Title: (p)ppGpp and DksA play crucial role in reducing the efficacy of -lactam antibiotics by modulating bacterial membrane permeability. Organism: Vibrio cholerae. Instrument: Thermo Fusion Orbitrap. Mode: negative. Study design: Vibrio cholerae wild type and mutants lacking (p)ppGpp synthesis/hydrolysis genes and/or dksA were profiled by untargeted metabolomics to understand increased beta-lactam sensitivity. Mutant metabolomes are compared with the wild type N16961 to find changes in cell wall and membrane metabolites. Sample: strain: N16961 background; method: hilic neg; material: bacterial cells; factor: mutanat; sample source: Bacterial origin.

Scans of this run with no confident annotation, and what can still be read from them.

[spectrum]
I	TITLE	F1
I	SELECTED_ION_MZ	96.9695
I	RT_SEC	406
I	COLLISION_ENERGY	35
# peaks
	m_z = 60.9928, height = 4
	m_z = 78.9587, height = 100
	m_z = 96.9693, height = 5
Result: Composition H2O4P-; not identified further. Possibly formed in the source. Confidence 0.96.
Annotated peaks: 78.9587 = O3P- (loss of H2O); 96.9693 = precursor

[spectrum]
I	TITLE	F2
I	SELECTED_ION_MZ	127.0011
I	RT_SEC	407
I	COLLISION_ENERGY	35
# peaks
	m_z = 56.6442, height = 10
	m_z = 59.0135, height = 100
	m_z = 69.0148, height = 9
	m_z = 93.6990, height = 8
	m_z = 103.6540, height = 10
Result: Ion formula probably C3H4NaO4-. This ion alone may not settle the call. Confidence 0.76.
Annotated peaks: 59.0135 = C2H3O2- (loss of CHNaO2)

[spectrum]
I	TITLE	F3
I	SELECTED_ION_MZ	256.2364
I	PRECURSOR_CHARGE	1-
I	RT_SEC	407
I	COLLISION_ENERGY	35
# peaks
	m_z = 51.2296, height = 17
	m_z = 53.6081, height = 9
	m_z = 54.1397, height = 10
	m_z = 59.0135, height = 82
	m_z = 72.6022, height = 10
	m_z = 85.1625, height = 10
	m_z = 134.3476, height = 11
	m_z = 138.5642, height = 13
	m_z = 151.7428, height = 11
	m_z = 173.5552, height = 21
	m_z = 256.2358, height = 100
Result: Composition C16H31O2-; not identified further. What was isolated is the M+1 isotope of that ion.

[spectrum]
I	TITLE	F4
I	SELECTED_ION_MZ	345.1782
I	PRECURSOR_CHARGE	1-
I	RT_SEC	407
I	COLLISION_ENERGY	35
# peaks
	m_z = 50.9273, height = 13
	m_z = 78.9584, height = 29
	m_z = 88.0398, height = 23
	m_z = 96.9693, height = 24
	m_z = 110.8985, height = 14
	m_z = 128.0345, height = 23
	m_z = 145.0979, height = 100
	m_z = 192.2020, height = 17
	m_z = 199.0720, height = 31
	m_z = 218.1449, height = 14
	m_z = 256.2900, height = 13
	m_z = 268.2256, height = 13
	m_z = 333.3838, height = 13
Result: Ion formula probably C14H25N4O6-. Confidence 0.68.
Annotated peaks: 88.0398 = C3H6NO2-; 128.0345 = C5H6NO3-; 145.0979 = C6H13N2O2-; 199.0720 = C8H11N2O4- (loss of C6H14N2O2)

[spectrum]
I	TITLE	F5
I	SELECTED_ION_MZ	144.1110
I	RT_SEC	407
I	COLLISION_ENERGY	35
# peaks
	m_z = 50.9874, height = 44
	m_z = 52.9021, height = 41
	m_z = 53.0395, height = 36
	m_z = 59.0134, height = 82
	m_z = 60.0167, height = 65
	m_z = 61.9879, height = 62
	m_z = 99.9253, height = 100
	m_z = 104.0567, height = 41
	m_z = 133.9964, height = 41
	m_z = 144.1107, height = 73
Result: Composition C8H15O2-; not identified further. What was isolated is the M+1 isotope of that ion.

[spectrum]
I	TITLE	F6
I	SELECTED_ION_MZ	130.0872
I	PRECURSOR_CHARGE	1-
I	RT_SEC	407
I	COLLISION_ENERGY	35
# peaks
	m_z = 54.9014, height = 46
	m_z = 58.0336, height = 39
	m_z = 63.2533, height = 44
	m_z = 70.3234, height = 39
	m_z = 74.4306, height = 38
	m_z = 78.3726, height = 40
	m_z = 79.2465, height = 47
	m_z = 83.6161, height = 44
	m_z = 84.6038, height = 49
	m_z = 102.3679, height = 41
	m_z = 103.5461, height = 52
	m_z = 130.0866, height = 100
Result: Ion formula probably C6H12NO2-. A better scan would help confirm this. Some main peaks are unassigned, so the spectrum may be mixed.

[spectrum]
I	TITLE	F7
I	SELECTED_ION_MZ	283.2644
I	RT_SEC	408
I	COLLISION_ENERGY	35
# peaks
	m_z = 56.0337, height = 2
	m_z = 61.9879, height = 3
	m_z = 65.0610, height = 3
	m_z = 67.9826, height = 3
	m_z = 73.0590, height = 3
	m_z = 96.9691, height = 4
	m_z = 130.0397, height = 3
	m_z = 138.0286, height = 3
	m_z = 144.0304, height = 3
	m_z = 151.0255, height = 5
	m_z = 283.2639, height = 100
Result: Ion formula probably C18H35O2-.

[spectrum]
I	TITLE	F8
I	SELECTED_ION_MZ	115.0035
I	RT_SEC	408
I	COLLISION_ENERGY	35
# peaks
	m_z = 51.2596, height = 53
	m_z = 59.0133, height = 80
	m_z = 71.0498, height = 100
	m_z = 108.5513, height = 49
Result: Ion formula probably C4H3O4-. Some main peaks are unassigned, so the spectrum may be mixed. The spectrum may be mixed.

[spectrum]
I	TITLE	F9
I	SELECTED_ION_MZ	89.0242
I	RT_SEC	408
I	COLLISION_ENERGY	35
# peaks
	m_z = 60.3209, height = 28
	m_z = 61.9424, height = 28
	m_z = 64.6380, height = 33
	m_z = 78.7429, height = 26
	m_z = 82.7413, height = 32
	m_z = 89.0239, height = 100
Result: Ion formula probably C3H5O3-. A better scan would help confirm this. Some main peaks are unassigned, so the spectrum may be mixed.

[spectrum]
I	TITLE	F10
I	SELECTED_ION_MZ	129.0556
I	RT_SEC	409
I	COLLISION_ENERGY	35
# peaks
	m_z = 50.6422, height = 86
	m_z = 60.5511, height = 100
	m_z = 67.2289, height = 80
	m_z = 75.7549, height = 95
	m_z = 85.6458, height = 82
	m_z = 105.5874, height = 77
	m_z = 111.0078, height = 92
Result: Composition C6H9O3-; not identified further. A better scan would help confirm this. Some main peaks are unassigned, so the spectrum may be mixed. The spectrum may be mixed.

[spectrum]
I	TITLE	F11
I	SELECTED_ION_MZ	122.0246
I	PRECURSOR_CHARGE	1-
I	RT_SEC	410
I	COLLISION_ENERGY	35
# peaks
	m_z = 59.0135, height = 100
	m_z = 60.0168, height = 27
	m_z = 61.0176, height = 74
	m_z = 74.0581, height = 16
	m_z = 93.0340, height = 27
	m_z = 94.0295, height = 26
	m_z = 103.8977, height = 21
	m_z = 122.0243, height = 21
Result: C6H4NO2-; most likely C6H5NO2 as [M-H]-. No structure assigned.

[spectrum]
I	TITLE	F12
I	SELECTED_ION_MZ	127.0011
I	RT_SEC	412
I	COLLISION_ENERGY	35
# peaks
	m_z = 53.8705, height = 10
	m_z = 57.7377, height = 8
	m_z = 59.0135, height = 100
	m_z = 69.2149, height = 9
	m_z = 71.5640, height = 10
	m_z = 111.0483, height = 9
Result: Ion formula probably C3H4NaO4-. This ion alone may not settle the call. Confidence 0.77.
Annotated peaks: 59.0135 = C2H3O2- (loss of CHNaO2)

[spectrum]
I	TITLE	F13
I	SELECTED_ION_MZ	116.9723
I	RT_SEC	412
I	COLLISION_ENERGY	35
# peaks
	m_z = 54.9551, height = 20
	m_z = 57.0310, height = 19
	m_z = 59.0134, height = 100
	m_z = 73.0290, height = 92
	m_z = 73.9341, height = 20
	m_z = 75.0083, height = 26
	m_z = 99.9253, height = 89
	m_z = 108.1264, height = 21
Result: Formula: undetermined. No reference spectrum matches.

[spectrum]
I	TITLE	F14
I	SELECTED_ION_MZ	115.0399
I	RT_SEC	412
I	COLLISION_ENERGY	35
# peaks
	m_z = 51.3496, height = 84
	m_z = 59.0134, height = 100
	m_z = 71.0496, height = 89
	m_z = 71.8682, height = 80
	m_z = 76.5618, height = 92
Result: C5H7O3-; most likely C5H8O3 as [M-H]-. No structure assigned. The spectrum may be mixed.

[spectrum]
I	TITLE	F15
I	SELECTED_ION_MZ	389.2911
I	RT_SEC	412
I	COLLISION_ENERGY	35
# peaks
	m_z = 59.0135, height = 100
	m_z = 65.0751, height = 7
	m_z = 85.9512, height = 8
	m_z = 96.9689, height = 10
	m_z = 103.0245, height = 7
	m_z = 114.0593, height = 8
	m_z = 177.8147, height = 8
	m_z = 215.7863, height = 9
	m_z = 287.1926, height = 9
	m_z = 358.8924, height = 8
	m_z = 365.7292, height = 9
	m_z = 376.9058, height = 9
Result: Ion formula probably C21H41O6-. Confidence 0.68.
Annotated peaks: 59.0135 = C2H3O2-
